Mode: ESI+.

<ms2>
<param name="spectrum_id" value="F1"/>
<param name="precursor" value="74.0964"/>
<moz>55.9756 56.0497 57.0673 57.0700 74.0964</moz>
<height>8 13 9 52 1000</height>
<ann>"" "" "" "C4H9+" "precursor"</ann>
</ms2>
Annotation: The ion is C4H12N+. Likely class: Organonitrogen compounds. A better scan would help confirm this. Estimated probability 0.98. RT = 3.4 min Energy setting: 57.

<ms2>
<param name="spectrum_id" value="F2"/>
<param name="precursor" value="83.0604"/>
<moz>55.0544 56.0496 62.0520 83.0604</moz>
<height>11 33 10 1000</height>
<ann>"" "C3H6N+" "" "precursor"</ann>
</ms2>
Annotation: Likely formula C4H6N2 ([M+H]+, ion C4H7N2+). Estimated probability 0.85. RT = 3.4 min Energy setting: 57.
Structure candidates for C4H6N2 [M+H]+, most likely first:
31% Fomepizole, Cc1cn[nH]c1
5% 1-Methylimidazole, Cn1ccnc1
3% 4-methylimidazole, Cc1cnc[nH]1
3% 2-Methylimidazole, Cc1ncc[nH]1
58% something else

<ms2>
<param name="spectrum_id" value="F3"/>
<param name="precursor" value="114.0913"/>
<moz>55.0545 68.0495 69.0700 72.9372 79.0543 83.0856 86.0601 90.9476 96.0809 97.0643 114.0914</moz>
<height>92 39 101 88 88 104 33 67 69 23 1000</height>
<ann>"C4H7+" "C4H6N+" "C5H9+" "" "C6H7+" "" "C4H8NO+" "" "C6H10N+" "C6H9O+" "precursor"</ann>
</ms2>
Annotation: The ion is C6H12NO+. Estimated probability 1.00. The spectrum may be mixed. RT = 3.5 min Energy setting: 57.

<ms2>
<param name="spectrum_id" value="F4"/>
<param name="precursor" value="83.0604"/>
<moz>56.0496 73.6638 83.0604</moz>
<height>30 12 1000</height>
<ann>"C3H6N+" "" "precursor"</ann>
</ms2>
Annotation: Likely formula C4H6N2 ([M+H]+, ion C4H7N2+). A better scan would help confirm this. Estimated probability 0.79. RT = 3.5 min Energy setting: 57.
Structure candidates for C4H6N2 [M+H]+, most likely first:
28% Fomepizole, Cc1cn[nH]c1
4% 1-Methylimidazole, Cn1ccnc1
3% 4-methylimidazole, Cc1cnc[nH]1
3% 2-Methylimidazole, Cc1ncc[nH]1
62% something else

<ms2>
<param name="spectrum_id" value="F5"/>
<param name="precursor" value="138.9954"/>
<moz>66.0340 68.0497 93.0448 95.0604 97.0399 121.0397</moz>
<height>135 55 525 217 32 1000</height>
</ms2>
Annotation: No confident formula. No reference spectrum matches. The spectrum may be mixed. RT = 3.5 min Energy setting: 57.

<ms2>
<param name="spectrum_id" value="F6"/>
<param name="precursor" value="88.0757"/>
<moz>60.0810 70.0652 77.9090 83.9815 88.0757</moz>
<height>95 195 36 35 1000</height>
<ann>"C3H10N+" "C4H8N+" "" "" "precursor"</ann>
</ms2>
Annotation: Likely formula C4H9NO ([M+H]+, ion C4H10NO+). Estimated probability 0.77. The spectrum may be mixed. RT = 3.5 min Energy setting: 57.
Structure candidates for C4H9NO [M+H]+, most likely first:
14% 2-(1-Aziridinyl)ethanol, OCCN1CC1
6% 2-aminobut-3-en-2-ol, C=CC(C)(N)O
5% (1-methylaziridin-2-yl)methanol, CN1CC1CO
75% something else

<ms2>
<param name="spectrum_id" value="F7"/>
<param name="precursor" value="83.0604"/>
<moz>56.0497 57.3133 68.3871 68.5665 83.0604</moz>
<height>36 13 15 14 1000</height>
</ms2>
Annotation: The ion is C4H7N2+. A better scan would help confirm this. RT = 3.6 min Energy setting: 57.

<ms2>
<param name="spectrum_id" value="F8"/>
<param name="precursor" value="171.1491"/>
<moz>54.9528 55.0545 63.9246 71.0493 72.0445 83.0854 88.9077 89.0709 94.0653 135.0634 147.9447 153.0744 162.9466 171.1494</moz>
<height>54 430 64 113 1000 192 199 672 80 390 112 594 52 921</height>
<ann>"" "C4H7+" "" "C4H7O+" "C3H6NO+" "C6H11+" "" "C3H9N2O+" "C6H8N+" "" "" "" "" "precursor"</ann>
</ms2>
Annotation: [M+H]+ of C9H18N2O; best candidate, uncertain: 3-Cyclohexyl-1,1-dimethylurea, CN(C)C(=O)NC1CCCCC1. Estimated probability 0.68. RT = 3.6 min Energy setting: 57.
Structure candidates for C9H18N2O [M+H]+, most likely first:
68% 3-Cyclohexyl-1,1-dimethylurea, CN(C)C(=O)NC1CCCCC1
32% something else

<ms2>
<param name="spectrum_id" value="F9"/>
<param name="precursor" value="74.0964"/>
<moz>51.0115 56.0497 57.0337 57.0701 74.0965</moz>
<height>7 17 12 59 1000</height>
<ann>"" "" "" "C4H9+" "precursor"</ann>
</ms2>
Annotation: The ion is C4H12N+. Likely class: Organonitrogen compounds. Possibly formed in the source. Estimated probability 1.00. RT = 3.6 min Energy setting: 57.

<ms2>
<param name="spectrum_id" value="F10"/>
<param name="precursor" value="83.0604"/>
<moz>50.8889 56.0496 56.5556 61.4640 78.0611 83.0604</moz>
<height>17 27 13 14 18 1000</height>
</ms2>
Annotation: The ion is C4H7N2+. A better scan would help confirm this. RT = 3.6 min Energy setting: 57.

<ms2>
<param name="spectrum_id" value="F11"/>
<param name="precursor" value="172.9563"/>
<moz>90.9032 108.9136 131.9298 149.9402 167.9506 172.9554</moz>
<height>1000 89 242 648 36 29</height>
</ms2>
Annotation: Likely inorganic or metal-containing ion. Estimated probability 0.80. RT = 3.6 min Energy setting: 57.

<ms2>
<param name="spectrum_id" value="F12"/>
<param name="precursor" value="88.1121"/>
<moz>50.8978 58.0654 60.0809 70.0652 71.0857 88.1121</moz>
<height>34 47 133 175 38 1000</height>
<ann>"" "C3H8N+" "C3H10N+" "" "C5H11+" "precursor"</ann>
</ms2>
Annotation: Likely formula C5H13N ([M+H]+, ion C5H14N+). Likely class: Organonitrogen compounds. Estimated probability 0.82. RT = 3.6 min Energy setting: 57.
Structure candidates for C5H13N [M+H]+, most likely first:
31% 2-Methylbutylamine, CCC(C)CN
17% Isoamylamine, CC(C)CCN
13% Pentylamine, CCCCCN
7% 3-Aminopentane, CCC(N)CC
7% N-ethylpropan-2-amine, CCNC(C)C
25% something else

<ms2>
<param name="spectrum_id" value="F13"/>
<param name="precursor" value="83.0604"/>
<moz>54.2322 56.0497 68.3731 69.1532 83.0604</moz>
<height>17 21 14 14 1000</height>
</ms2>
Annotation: The ion is C4H7N2+. A better scan would help confirm this. RT = 3.7 min Energy setting: 57.

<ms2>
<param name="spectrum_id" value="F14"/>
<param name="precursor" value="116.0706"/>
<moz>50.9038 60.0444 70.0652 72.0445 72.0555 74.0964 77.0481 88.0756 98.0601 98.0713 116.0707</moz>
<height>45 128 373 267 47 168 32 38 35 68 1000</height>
<ann>"" "C2H6NO+" "C4H8N+" "C3H6NO+" "" "" "" "C4H10NO+" "C5H8NO+" "" "precursor"</ann>
</ms2>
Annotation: Tentatively Proline, O=C(O)C1CCCN1 or a related isomer (C5H9NO2, [M+H]+). Likely class: Carboxylic acids and derivatives. Estimated probability 0.54. RT = 3.7 min Energy setting: 57.
Structure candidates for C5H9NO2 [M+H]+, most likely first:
37% Proline, O=C(O)C1CCCN1
63% something else

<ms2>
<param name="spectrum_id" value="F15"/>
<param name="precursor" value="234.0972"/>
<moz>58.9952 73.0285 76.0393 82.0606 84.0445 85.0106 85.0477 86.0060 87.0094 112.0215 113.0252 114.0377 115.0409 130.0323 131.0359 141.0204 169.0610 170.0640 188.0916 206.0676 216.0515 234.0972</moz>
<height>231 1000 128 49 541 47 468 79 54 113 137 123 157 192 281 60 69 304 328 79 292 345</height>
<ann>"" "C3H5O2+" "C2H6NO2+" "" "C4H6NO+" "" "" "" "" "" "" "" "C8H5N+•" "" "C8H5NO+•" "" "" "" "C8H14NO4+" "" "" "precursor"</ann>
</ms2>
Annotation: Best ion formula, uncertain: C9H16NO6+. Estimated probability 0.68. The spectrum may be mixed. RT = 3.7 min Energy setting: 57.

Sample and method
Organism or sample type: Homo sapiens
Instrument: Thermo Q Exactive HF hybrid Orbitrap
Strain: A549
Treatment: mock infection (DMEM only)
Time: 4 days
Material: A549 cells
Run details: genotype: Human
Project: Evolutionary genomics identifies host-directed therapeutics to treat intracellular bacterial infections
